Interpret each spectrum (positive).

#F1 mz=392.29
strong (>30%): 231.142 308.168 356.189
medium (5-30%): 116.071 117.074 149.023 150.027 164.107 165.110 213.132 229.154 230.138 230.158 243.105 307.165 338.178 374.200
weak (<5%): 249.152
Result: By mass alone: 164.107 C10H14NO+, 116.071 C5H10NO2+. Elutes at 0.6 min.

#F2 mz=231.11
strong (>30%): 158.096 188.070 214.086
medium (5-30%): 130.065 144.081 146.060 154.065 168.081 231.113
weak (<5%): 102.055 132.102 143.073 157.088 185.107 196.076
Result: No annotation. Elutes at 0.6 min.

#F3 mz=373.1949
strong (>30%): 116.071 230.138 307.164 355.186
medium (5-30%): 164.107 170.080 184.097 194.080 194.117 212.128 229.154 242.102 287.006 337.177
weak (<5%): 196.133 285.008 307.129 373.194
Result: By mass alone: 164.107 C10H14NO+, 116.071 C5H10NO2+. Elutes at 0.7 min.

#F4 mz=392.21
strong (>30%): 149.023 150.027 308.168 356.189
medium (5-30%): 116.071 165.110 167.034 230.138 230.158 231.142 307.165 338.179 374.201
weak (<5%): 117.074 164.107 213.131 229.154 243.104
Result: By mass alone: 116.071 C5H10NO2+. Elutes at 0.8 min.

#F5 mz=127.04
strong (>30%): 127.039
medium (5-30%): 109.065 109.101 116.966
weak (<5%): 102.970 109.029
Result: By mass alone: 109.029 C6H5O2+. Elutes at 1.3 min.

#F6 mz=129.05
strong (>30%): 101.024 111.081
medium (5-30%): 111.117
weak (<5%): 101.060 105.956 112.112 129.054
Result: No annotation. Elutes at 0.8 min.

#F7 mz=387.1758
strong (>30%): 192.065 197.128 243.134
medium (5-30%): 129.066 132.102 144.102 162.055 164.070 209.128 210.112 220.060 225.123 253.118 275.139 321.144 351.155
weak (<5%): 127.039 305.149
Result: By mass alone: 144.102 C7H14NO2+, 132.102 C6H14NO2+, 129.066 C5H9N2O2+. Elutes at 0.6 min.

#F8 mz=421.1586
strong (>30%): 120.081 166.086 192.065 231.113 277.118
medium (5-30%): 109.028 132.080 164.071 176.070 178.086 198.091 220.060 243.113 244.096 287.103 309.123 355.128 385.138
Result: By mass alone: 132.080 C9H10N+, 120.081 C8H10N+, 109.028 C6H5O2+. Elutes at 1.3 min.

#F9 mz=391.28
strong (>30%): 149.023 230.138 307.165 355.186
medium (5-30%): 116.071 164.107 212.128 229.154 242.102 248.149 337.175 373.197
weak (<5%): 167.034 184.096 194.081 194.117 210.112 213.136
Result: By mass alone: 164.107 C10H14NO+, 116.071 C5H10NO2+. Elutes at 0.7 min.

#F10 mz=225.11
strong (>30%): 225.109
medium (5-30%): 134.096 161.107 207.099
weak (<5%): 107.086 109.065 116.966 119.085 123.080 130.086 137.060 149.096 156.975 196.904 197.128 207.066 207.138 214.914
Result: By mass alone: 161.107 C10H13N2+, 149.096 C10H13O+, 134.096 C9H12N+, 130.086 C6H12NO2+. Elutes at 0.6 min.

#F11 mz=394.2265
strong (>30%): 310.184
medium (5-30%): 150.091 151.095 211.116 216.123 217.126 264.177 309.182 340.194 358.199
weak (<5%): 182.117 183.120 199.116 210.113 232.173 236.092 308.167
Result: By mass alone: 150.091 C9H12NO+. Elutes at 0.6 min.

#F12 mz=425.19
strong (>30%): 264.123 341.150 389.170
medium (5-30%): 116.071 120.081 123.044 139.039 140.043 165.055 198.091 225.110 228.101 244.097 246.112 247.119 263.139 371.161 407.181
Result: By mass alone: 139.039 C7H7O3+, 123.044 C7H7O2+, 120.081 C8H10N+, 116.071 C5H10NO2+. Elutes at 0.7 min.

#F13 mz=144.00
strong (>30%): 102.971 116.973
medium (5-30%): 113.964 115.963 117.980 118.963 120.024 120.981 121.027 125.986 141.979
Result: Likely inorganic or metal-containing ion. (p = 0.80). Elutes at 1.2 min.

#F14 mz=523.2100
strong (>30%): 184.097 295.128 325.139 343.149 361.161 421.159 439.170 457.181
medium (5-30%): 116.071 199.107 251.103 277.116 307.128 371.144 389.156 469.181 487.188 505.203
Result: By mass alone: 116.071 C5H10NO2+. Elutes at 0.8 min.

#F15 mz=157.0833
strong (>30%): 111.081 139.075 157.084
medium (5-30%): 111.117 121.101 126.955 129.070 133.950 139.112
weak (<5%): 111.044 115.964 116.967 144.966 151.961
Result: By mass alone: 111.044 C6H7O2+. Elutes at 1.3 min.

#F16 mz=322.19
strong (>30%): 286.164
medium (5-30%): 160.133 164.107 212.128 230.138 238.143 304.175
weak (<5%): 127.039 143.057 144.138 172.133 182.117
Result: By mass alone: 164.107 C10H14NO+, 160.133 C8H18NO2+. Elutes at 1.2 min.

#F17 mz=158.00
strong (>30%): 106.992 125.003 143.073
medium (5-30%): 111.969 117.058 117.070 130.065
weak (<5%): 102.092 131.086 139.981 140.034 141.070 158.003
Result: Not annotated. Elutes at 1.0 min.

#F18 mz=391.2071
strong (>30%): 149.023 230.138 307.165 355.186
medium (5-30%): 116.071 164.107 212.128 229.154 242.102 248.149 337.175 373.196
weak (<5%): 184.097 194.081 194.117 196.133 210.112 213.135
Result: By mass alone: 164.107 C10H14NO+, 116.071 C5H10NO2+. Elutes at 0.5 min.

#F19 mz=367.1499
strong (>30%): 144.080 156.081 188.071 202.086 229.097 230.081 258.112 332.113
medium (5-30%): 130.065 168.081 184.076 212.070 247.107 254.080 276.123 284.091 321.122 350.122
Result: By mass alone: 156.081 C11H10N+, 144.080 C10H10N+, 130.065 C9H8N+. Elutes at 0.6 min.

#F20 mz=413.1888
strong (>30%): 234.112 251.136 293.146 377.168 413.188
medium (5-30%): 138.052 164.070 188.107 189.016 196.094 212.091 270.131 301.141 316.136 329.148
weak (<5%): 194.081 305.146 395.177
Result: No confident match or formula. Elutes at 0.7 min.

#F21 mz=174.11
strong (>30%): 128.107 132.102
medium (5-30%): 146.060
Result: By mass alone: 132.102 C6H14NO2+. Elutes at 1.4 min.

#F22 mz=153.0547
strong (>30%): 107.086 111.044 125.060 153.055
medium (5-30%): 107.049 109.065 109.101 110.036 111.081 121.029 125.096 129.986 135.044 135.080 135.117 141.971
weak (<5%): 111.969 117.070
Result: By mass alone: 125.060 C7H9O2+, 111.044 C6H7O2+, 109.065 C7H9O+, 107.049 C7H7O+. Elutes at 0.8 min.

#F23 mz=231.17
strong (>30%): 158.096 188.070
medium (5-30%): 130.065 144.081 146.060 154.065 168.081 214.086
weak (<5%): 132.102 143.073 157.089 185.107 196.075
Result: Not annotated. Elutes at 0.6 min.

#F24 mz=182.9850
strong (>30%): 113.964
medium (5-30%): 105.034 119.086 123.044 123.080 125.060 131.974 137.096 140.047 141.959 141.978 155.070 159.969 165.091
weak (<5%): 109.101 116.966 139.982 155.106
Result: Reads as iron adduct ion (FeC5H7N2O2+). (p = 0.93). Elutes at 1.4 min.

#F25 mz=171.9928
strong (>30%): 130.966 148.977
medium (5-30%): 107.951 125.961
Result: Likely inorganic or metal-containing ion. (p = 0.80). Elutes at 0.6 min.

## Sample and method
The study covers: Homo sapiens, Felis catus
Instrument: qExactive
Method: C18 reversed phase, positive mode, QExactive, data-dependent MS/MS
Extract: 70% methanol swab extract
Data set: Fermentation Festival Samples GNPS
Tags: Fermentation
